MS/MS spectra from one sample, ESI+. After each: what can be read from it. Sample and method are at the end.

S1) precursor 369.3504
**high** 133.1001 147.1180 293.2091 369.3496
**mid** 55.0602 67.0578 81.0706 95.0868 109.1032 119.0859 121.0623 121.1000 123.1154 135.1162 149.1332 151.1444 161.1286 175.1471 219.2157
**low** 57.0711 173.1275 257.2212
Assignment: Ion formula C27H45+; adduct and structure open. A better scan would help confirm this. RT = 531 s

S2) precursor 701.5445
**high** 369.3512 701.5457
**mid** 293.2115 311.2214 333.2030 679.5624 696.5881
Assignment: Candidate ion formulas, none certain: C42H73N2O6+ (64% of fragment height). RT = 532 s

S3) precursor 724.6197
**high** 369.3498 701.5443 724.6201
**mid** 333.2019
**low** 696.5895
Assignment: Ion C47H82NO4+, likely [M+NH4]+ of C47H78O4; structure open. Some main peaks are unassigned, so the spectrum may be mixed. RT = 532 s

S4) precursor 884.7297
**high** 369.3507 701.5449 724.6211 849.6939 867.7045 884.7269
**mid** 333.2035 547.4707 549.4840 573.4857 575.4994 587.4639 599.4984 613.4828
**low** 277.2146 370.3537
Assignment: Precursor loses NH3 to 867.7045, H2O + NH3 to 849.6939. RT = 533 s

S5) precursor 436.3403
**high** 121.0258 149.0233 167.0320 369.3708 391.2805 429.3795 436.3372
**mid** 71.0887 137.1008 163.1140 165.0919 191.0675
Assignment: Ion formula C26H46NO4+; adduct and structure open. A better scan would help confirm this. RT = 534 s

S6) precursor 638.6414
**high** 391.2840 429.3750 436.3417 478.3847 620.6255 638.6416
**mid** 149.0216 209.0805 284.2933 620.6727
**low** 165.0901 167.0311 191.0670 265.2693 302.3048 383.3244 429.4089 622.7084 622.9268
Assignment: Tentative composition C41H84NO3+. RT = 534 s

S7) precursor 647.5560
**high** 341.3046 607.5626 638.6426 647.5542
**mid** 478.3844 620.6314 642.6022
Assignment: Reads as inorganic or metal-containing ion. RT = 535 s

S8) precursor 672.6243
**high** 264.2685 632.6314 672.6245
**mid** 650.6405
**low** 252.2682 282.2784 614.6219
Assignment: Ion C42H83NNaO3+, likely [M+Na]+ of C42H83NO3; structure open. RT = 535 s.
Peaks:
- 252.2682 = C17H34N+
- 264.2685 = C18H34N+
- 282.2784 = C18H36NO+
- 672.6245 = precursor

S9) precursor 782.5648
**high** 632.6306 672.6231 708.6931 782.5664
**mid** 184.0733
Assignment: Tentative composition C44H81NO8P+. Some main peaks are unassigned, so the spectrum may be mixed. RT = 535 s

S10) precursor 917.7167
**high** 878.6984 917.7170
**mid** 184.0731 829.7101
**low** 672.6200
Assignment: Ion formula C57H98NaO7+; adduct and structure open. This ion alone may not settle the call. RT = 536 s

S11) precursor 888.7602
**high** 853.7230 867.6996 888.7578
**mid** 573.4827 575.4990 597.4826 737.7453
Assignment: Ion C55H102NO7+, likely [M+NH4]+ of C55H98O7; structure open. Likely class: Glycerolipids. A better scan would help confirm this. RT = 538 s.
Peaks:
- 853.7230 = C55H97O6+ (loss of H2O + NH3)
- 888.7578 = precursor

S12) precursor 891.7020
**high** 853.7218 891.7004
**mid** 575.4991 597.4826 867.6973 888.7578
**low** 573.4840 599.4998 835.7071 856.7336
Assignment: Tentative composition C55H96NaO7+. This ion alone may not settle the call. RT = 538 s

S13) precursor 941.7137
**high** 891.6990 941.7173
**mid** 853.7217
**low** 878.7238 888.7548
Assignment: Tentative composition C59H98NaO7+. This ion alone may not settle the call. RT = 538 s

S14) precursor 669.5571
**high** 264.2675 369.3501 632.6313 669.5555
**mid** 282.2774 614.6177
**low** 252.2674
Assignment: Tentative composition C47H73O2+. A better scan would help confirm this. Some main peaks are unassigned, so the spectrum may be mixed. RT = 539 s

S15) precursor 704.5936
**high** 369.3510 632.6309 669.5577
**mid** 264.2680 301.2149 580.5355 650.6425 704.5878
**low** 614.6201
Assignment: Likely the lipid CE 20:5;O (C47H74O3, [M+NH4]+). A better scan would help confirm this. RT = 539 s.
Peaks:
- 264.2680 = C18H34N+
- 301.2149 = C20H29O2+
- 369.3510 = C27H45+
- 669.5577 = C47H73O2+ (loss of H2O + NH3)

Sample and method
Source: Homo sapiens
Sample metadata: material: plasma
Title: Metabolomics Workbench ST000668 - GNPS - Diet manipulation on the lipidome
Repository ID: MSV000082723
